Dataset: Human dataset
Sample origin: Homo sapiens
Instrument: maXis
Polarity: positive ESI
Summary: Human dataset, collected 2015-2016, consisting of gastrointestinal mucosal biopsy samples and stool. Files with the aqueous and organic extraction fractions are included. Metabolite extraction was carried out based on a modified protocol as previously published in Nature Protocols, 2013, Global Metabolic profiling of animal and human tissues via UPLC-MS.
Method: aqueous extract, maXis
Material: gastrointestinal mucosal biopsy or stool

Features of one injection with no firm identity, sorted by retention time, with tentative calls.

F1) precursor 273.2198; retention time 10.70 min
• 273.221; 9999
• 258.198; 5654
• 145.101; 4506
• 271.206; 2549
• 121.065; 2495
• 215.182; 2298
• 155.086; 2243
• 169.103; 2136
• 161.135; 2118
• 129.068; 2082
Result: Tentative composition C19H29O+.

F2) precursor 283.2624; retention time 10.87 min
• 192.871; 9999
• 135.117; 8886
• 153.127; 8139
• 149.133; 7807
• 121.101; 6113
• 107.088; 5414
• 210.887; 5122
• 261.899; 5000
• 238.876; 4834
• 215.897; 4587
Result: Tentative composition C18H35O2+. Some main peaks are unassigned, so the spectrum may be mixed.

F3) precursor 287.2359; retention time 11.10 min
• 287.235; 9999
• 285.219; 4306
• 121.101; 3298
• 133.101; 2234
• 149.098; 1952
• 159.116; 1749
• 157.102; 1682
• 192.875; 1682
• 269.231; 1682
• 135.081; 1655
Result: The ion is C20H31O+.

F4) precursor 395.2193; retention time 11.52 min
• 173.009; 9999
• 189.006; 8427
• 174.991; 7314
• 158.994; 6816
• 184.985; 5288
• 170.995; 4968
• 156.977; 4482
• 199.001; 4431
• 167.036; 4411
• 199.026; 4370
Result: Likely metal adduct ion. This scan alone may not settle the call.

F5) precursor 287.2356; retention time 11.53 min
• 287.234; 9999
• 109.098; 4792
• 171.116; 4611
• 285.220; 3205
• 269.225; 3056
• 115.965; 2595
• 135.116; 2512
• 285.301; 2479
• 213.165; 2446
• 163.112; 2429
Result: The ion is C20H31O+.

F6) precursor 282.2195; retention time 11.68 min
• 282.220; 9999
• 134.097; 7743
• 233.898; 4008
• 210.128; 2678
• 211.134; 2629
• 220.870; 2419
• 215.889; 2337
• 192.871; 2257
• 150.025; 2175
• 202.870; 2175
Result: Tentative composition C20H28N+. This scan alone may not settle the call. Some main peaks are unassigned, so the spectrum may be mixed.

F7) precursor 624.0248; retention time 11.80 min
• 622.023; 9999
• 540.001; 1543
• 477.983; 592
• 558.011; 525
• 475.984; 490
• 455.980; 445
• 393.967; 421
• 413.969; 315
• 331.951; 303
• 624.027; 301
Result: Likely inorganic or metal-containing ion.

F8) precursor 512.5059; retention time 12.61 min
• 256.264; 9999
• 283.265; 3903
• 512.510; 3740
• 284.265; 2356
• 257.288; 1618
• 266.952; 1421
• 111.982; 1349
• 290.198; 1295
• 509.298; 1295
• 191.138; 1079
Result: Tentative composition C32H66NO3+. This scan alone may not settle the call.
